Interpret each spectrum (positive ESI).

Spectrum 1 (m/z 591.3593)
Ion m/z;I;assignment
89.060;57;C4H9O2+
110.070;72;
129.102;57;
160.042;58;
177.054;58;C10H9O3+
178.133;85;
193.094;53;
203.034;66;C11H7O4+
207.064;44;C11H11O4+
223.156;182;
251.150;88;
255.064;1000;C15H11O4+
256.068;119;
256.164;49;
287.058;153;
346.222;67;
364.228;44;
413.072;103;
Result: [M+H]+ of C26H54O14, probably HO-PEG13-OH, OCCOCCOCCOCCOCCOCCOCCOCCOCCOCCOCCOCCOCCO. A better scan would help confirm this. (p = 0.79). Eluted at 211 s.
Chance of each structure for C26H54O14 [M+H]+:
0.79 HO-PEG13-OH, OCCOCCOCCOCCOCCOCCOCCOCCOCCOCCOCCOCCOCCO
0.21 other

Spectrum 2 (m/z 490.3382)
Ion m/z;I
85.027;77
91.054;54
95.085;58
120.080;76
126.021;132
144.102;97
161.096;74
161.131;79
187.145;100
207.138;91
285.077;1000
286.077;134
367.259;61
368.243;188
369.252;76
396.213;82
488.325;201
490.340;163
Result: Low-mass fragments fit 144.102 C7H14NO2+, 120.080 C8H10N+, 95.085 C7H11+, 91.054 C7H7+. Eluted at 227 s.

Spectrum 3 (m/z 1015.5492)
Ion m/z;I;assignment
115.036;59;
129.055;122;C6H9O3+
141.019;76;
147.066;82;C6H11O4+
161.130;59;
179.181;62;
215.178;72;C16H23+
217.197;71;
349.197;51;
365.322;67;
405.356;206;C23H49O5+
406.356;93;
423.362;1000;C30H47O+
424.366;369;
493.367;54;C33H49O3+
581.381;60;C36H53O6+
599.394;106;C36H55O7+
600.404;63;
Result: Likely formula C51H82O20 ([M+H]+, ion C51H83O20+). (p = 0.86). Eluted at 325 s.

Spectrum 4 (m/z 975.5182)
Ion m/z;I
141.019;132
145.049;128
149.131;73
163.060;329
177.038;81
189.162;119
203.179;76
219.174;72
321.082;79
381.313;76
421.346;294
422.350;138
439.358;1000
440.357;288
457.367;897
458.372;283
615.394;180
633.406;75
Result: Likely formula C48H78O20 ([M+H]+, ion C48H79O20+). Eluted at 261 s.

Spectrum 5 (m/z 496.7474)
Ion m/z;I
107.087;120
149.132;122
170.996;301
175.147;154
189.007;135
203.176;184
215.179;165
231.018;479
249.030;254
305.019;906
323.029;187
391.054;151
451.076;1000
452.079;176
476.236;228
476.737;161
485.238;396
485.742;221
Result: Low-mass fragments fit 149.132 C11H17+. Eluted at 327 s.

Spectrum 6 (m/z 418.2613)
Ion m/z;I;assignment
71.085;83;C5H11+
107.085;193;C8H11+
109.100;149;
119.084;88;
121.102;110;C9H13+
125.095;197;C8H13O+
132.011;439;C4H6NO2S+
133.099;103;
155.104;206;
161.132;291;C12H17+
171.099;71;
179.142;115;C12H19O+
181.105;101;
184.116;106;C10H18NS+
187.079;317;
230.121;1000;C11H20NO2S+
231.124;122;
277.219;74;C15H33O2S+
Result: Ion formula probably C21H40NO5S+. (p = 0.56). Eluted at 290 s.

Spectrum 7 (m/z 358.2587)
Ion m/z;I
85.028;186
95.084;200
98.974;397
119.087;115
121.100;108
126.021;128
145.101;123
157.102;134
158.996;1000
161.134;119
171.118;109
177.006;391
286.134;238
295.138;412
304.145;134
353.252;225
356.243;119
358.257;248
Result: Ion formula probably C19H36NO5+. Some main peaks are unassigned, so the spectrum may be mixed. Eluted at 252 s.

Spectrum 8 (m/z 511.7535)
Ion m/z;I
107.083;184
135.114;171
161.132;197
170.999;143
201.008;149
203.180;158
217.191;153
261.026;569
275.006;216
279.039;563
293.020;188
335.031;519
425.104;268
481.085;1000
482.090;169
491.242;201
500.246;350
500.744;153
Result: Low-mass fragments fit 161.132 C12H17+. Eluted at 322 s.

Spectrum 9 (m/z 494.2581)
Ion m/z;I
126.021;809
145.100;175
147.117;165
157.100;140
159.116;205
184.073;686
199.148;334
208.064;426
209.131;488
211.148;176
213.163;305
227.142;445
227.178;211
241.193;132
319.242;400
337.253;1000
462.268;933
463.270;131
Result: Low-mass fragments fit 159.116 C12H15+, 157.100 C12H13+, 145.100 C11H13+. Eluted at 249 s.

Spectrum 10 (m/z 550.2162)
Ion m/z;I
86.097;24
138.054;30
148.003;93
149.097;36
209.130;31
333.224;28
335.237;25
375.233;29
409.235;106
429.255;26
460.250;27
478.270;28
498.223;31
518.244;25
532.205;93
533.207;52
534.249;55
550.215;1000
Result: Losses from the precursor: H2O to 532.205. Low-mass fragments fit 86.097 C5H12N+. Possible markers: 86.097 (leucine or isoleucine immonium). Tentative formulas, best first: C31H37NO4PS+ (72% of fragment height). Eluted at 248 s.

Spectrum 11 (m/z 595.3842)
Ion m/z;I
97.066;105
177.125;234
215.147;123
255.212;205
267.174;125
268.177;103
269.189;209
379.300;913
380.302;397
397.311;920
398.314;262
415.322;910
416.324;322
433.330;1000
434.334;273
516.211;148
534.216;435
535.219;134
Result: Losses from the precursor: C6H10O5 to 433.330. Eluted at 307 s.

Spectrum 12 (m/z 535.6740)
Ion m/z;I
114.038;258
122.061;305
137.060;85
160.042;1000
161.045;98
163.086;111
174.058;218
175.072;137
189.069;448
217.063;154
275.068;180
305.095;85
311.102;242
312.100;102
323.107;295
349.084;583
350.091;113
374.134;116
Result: Low-mass fragments fit 137.060 C8H9O2+. Eluted at 217 s.

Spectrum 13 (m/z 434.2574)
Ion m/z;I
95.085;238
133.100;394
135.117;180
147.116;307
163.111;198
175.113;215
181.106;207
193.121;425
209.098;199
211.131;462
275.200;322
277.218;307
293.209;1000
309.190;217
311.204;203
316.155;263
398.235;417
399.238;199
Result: Losses from the precursor: 2 H2O to 398.235. Low-mass fragments fit 147.116 C11H15+, 135.117 C10H15+, 95.085 C7H11+. Eluted at 256 s.

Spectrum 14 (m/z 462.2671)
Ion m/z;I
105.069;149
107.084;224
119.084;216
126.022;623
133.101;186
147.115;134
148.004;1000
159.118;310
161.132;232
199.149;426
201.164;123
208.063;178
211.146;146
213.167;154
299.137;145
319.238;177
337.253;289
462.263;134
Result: Ion formula probably C26H40NO4S+. Possibly formed in the source. Eluted at 243 s.

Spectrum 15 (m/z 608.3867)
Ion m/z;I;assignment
70.065;80;
89.060;172;C4H9O2+
120.050;49;
133.085;404;C6H13O3+
134.088;58;
173.096;46;C12H13O+
177.111;168;C8H17O4+
183.147;50;
221.138;74;C10H21O5+
249.156;54;
255.065;532;C15H11O4+
256.068;95;
262.154;109;
271.064;74;C8H15O10+
277.047;1000;
278.053;78;
357.006;88;
591.357;56;C26H55O14+ (loss of NH3)
Result: Ion formula probably C26H58NO14+. Class: Organooxygen compounds. (p = 0.77). Eluted at 211 s.

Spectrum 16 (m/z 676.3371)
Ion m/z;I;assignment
126.021;94;C2H8NO3S+
208.064;123;C7H14NO4S+
227.143;113;C16H19O+
253.159;111;
317.227;118;
335.238;830;C21H35OS+
336.241;219;
352.158;63;C14H26NO9+
353.248;164;C21H37O2S+
378.173;82;
460.252;682;C22H38NO9+
461.256;222;
462.254;57;C18H40NO12+
478.263;1000;
479.266;317;
480.263;85;C22H42NO8S+
496.273;107;
514.283;79;
Result: Likely formula C32H53NO12S ([M+H]+, ion C32H54NO12S+). Class: Steroids and steroid derivatives. (p = 0.83). Eluted at 253 s.

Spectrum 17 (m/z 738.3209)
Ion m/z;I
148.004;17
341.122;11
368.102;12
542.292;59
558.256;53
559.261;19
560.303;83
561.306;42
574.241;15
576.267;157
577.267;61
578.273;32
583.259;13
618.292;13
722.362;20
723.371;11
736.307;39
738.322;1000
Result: Losses from the precursor: C6H10O5 to 576.267, C6H12O6 to 558.256. Eluted at 293 s.

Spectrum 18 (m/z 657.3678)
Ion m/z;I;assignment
143.078;41;
177.053;44;
187.113;37;
187.142;36;
207.066;59;C11H11O4+
213.125;66;
230.121;48;
255.064;70;C15H11O4+
285.076;64;C16H13O5+
300.149;49;C22H20O+•
349.086;46;
657.366;1000;C28H58NaO15+ precursor
Result: [M+Na]+ of C28H58O15, probably HO-PEG14-OH, OCCOCCOCCOCCOCCOCCOCCOCCOCCOCCOCCOCCOCCOCCO. Class: Organooxygen compounds. This ion alone may not settle the call. (p = 0.80). Eluted at 215 s.

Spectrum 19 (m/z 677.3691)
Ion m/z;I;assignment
148.003;131;
165.094;46;C7H17O2S+
337.253;104;C21H37OS+
338.262;60;
462.266;1000;C22H40NO9+
463.269;231;
464.264;92;
478.267;62;
480.280;279;C22H42NO10+
481.284;75;
482.287;54;
484.258;53;C21H42NO9S+
499.222;51;
502.263;252;C24H40NO10+
520.269;469;C25H44O9S+•
536.235;109;
538.252;50;
557.314;228;C29H49O8S+
Result: Likely formula C32H53NO11S ([M+NH4]+, ion C32H57N2O11S+). This ion alone may not settle the call. (p = 0.81). Eluted at 278 s.

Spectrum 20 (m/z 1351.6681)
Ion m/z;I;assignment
127.039;51;C6H7O3+
163.059;63;
187.061;92;C9H15S2+
205.070;85;
335.239;72;C21H35OS+
379.124;75;
437.342;72;
455.354;70;C27H51O3S+
460.254;265;
461.255;77;
478.266;462;
479.266;126;
480.261;67;C22H42NO8S+
496.272;200;
514.285;1000;
515.287;255;
516.286;138;
676.340;86;
Result: Likely formula C32H53NO12S ([2M+H]+, ion C64H107N2O24S2+). This ion alone may not settle the call. (p = 0.80). Eluted at 254 s.

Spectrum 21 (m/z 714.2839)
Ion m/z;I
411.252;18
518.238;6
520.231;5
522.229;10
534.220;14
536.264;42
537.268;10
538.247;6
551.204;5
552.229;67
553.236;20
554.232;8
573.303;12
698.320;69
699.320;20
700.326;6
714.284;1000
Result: Losses from the precursor: C6H10O5 to 552.229, C6H12O6 to 534.220. Eluted at 253 s.

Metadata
Sample origin: Acinonyx jubatus
Acquired on: maXis
Treatment: original diet (Special Beef)
Material: feces
Health: healthy
Method: C18 positive ESI maXis
Project: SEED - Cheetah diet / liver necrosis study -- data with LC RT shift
